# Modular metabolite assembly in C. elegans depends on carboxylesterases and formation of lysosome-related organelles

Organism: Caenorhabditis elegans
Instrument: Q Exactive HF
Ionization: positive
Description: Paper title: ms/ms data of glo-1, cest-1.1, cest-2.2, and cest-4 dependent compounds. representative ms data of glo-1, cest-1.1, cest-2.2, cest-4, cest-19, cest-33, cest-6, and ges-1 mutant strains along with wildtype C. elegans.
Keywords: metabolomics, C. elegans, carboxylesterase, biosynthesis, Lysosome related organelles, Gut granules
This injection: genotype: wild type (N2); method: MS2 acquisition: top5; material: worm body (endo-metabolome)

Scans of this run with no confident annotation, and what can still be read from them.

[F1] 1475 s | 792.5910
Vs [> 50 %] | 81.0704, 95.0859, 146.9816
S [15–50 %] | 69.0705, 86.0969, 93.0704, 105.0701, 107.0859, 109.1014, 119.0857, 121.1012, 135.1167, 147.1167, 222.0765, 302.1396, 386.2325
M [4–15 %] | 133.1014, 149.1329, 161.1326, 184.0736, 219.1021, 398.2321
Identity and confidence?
Fragments with one fitting formula: 161.1326 C12H17+, 149.1329 C11H17+, 135.1167 C10H15+, 133.1014 C10H13+, 121.1012 C9H13+, 119.0857 C9H11+, 109.1014 C8H13+, 107.0859 C8H11+, 105.0701 C8H9+, 95.0859 C7H11+, 93.0704 C7H9+, 86.0969 C5H12N+, 81.0704 C6H9+, 69.0705 C5H9+.

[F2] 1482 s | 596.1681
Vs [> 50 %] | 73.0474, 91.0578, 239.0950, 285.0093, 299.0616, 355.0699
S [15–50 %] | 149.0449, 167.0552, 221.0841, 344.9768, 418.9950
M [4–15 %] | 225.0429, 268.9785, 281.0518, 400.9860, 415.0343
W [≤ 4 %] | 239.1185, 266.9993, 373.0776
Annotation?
Likely siloxane background ion. Estimated probability 0.95.

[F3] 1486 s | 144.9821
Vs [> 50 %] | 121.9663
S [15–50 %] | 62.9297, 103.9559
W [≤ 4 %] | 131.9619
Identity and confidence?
Likely inorganic or metal-containing ion. Estimated probability 0.80.

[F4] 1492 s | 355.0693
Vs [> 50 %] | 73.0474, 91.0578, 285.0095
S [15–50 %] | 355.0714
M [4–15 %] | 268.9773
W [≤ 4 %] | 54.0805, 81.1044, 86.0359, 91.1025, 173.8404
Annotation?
Ion formula C17H17NaO5P+; adduct and structure open. May be an in-source fragment. Much of the strong signal is not assigned to this ion.

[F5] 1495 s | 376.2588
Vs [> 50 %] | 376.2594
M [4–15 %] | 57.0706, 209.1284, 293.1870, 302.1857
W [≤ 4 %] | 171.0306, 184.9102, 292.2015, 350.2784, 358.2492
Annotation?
Ion formula C21H34N3O3+; adduct and structure open. Estimated probability 0.93.
Fragment ions: 57.0706 C4H9+ | 209.1284 C11H17N2O2+ loss of C10H17NO | 293.1870 C16H25N2O3+ loss of C5H9N | 358.2492 C21H32N3O2+ loss of H2O | 376.2594 C21H34N3O3+ precursor

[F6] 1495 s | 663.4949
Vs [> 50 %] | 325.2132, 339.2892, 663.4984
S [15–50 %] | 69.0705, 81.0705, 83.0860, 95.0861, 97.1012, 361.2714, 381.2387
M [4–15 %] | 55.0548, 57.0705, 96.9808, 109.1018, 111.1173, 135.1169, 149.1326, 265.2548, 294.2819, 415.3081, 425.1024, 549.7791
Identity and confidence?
Tentative composition C36H72O8P+.

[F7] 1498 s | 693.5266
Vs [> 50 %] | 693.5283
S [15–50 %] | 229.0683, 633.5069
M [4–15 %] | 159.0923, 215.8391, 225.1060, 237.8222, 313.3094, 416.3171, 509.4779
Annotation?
Mass differences fit C2H4O2 to 633.5069. Fragments with one fitting formula: 159.0923 C10H11N2+. Possible markers: 159.0923 (tryptophan immonium).

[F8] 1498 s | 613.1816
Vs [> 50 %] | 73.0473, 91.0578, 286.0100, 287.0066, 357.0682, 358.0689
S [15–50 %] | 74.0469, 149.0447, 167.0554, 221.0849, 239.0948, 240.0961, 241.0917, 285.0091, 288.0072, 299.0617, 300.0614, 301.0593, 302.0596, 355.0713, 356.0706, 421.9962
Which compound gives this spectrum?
No confident match or formula.

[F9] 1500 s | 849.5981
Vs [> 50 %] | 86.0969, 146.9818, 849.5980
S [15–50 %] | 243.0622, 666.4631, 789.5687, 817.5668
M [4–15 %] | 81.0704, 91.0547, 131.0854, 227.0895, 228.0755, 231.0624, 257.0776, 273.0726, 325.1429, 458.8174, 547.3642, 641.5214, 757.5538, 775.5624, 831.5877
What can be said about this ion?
Fragments with one fitting formula: 91.0547 C7H7+, 86.0969 C5H12N+, 81.0704 C6H9+. Possible markers: 86.0969 (leucine or isoleucine immonium).

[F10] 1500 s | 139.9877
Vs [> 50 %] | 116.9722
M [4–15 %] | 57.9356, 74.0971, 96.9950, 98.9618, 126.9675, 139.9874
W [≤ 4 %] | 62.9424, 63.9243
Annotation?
Likely inorganic or metal-containing ion. A better scan would help confirm this. Estimated probability 0.78.

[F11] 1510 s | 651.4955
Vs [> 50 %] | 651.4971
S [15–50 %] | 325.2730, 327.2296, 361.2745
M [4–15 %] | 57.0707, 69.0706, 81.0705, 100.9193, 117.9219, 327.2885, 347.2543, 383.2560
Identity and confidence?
Tentative composition C40H68NaO5+.
Fragment ions: 57.0707 C4H9+ | 69.0706 C5H9+ | 81.0705 C6H9+ | 325.2730 C18H38NaO3+ | 327.2296 C20H32NaO2+ | 361.2745 C23H37O3+ | 383.2560 C23H36NaO3+ | 651.4971 C40H68NaO5+ precursor

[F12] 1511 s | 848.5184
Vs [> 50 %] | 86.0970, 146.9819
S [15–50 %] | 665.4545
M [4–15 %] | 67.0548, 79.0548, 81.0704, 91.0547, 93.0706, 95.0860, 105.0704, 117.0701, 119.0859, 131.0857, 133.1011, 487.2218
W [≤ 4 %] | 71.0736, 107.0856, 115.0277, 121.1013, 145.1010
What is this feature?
C48H76NNaO8P+; most likely C48H76NO8P as [M+Na]+. No structure assigned. Likely class: Glycerophospholipids. Estimated probability 0.93.
Fragment ions: 67.0548 C5H7+ | 79.0548 C6H7+ | 81.0704 C6H9+ | 86.0970 C5H12N+ | 91.0547 C7H7+ | 93.0706 C7H9+ | 95.0860 C7H11+ | 105.0704 C8H9+ | 117.0701 C9H9+ | 119.0859 C9H11+ | 131.0857 C10H11+ | 133.1011 C10H13+ | 146.9819 C2H5NaO4P+

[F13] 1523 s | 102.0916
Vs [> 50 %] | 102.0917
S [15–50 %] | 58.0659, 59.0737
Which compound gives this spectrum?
[M]+ of C5H12NO; probably Glycine betaine aldehyde, C[N+](C)(C)CC=O or a near isomer. Estimated probability 0.73.
Possible structures for C5H12NO [M]+ (probability): Glycine betaine aldehyde, C[N+](C)(C)CC=O: 0.48 | none of these: 0.52
Fragment ions: 58.0659 C3H8N+ loss of C2H4O | 102.0917 C5H12NO+ precursor

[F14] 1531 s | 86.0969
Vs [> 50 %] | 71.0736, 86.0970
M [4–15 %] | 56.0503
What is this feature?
Tentative composition C5H12N+. Estimated probability 0.84.
Possible structures (probability): n,n,n-trimethylethenaminium, C=C[N+](C)(C)C as [M]+: 0.17 | diethyl(methanidylidene)azanium, [CH-]=[N+](CC)CC as [M+H]+: 0.07 | N-ethenyl-N-methylethanamine, C=CN(C)CC as [M+H]+: 0.03 | none of these: 0.73
Fragment ions: 56.0503 C3H6N+ loss of C2H6 | 86.0970 C5H12N+ precursor

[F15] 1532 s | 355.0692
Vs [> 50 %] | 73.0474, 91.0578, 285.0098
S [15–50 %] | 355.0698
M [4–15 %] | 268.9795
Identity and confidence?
Ion formula C17H17NaO5P+; adduct and structure open. May be an in-source fragment. Much of the strong signal is not assigned to this ion.

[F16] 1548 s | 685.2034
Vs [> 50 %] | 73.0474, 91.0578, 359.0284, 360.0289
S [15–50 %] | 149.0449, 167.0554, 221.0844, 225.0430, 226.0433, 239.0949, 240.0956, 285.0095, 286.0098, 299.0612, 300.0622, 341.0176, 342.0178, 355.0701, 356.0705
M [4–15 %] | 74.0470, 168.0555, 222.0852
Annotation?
Likely siloxane background ion. Estimated probability 0.95.

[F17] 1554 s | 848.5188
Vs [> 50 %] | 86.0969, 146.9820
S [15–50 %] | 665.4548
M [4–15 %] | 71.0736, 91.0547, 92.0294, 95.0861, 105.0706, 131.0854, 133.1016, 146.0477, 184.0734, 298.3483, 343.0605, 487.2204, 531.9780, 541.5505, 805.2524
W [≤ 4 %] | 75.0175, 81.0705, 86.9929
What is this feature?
C48H76NNaO8P+; most likely C48H76NO8P as [M+Na]+. No structure assigned. Likely class: Glycerophospholipids. Estimated probability 0.91.
Fragment ions: 86.0969 C5H12N+ | 91.0547 C7H7+ | 95.0861 C7H11+ | 105.0706 C8H9+ | 131.0854 C10H11+ | 133.1016 C10H13+ | 146.9820 C2H5NaO4P+ | 298.3483 C20H44N+ | 343.0605 C21H11O5+

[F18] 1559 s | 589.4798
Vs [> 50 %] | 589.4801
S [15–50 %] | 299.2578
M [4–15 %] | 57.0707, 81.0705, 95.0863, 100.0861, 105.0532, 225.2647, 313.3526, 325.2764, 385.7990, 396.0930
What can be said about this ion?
Tentative composition C35H66NaO5+.

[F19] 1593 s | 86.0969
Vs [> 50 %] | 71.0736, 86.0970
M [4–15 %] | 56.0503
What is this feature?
Tentative composition C5H12N+. Estimated probability 0.84.
Possible structures (probability): n,n,n-trimethylethenaminium, C=C[N+](C)(C)C as [M]+: 0.17 | diethyl(methanidylidene)azanium, [CH-]=[N+](CC)CC as [M+H]+: 0.07 | N-ethenyl-N-methylethanamine, C=CN(C)CC as [M+H]+: 0.03 | none of these: 0.73
Fragment ions: 56.0503 C3H6N+ loss of C2H6 | 86.0970 C5H12N+ precursor

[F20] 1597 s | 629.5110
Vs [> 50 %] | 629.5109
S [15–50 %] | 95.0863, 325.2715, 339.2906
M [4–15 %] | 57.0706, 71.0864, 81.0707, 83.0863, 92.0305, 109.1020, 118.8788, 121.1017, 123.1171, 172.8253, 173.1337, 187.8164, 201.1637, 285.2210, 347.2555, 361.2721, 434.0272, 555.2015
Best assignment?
Tentative composition C38H70NaO5+.
Fragment ions: 57.0706 C4H9+ | 71.0864 C5H11+ | 81.0707 C6H9+ | 83.0863 C6H11+ | 95.0863 C7H11+ | 109.1020 C8H13+ | 121.1017 C9H13+ | 123.1171 C9H15+ | 173.1337 C13H17+ | 201.1637 C15H21+ | 325.2715 C18H38NaO3+ | 339.2906 C21H39O3+ | 361.2721 C21H38NaO3+ | 629.5109 C38H70NaO5+ precursor

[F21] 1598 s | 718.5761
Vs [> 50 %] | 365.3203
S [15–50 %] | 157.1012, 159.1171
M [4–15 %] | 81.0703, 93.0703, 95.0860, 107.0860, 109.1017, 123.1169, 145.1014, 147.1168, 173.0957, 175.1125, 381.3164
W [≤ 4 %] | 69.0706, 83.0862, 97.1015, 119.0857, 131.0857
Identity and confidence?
Formula candidates: C47H76NO4+ 0.51. If right, neutral C47H72O4, [M+NH4]+. If C47H76NO4+: fragment formulas: 381.3164 C27H41O+, 365.3203 C27H41+, 175.1125 C12H15O+, 173.0957 C12H13O+, 159.1171 C12H15+, 157.1012 C12H13+, 147.1168 C11H15+, 145.1014 C11H13+, 123.1169 C9H15+, 109.1017 C8H13+, 107.0860 C8H11+, 95.0860 C7H11+, 93.0703 C7H9+, 81.0703 C6H9+.

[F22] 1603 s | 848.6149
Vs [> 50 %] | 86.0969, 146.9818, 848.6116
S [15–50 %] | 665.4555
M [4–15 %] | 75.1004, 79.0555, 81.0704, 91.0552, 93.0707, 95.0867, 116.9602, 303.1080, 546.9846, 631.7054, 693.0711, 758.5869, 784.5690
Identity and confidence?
Fragments with one fitting formula: 93.0707 C7H9+, 86.0969 C5H12N+, 81.0704 C6H9+. Possible markers: 86.0969 (leucine or isoleucine immonium).
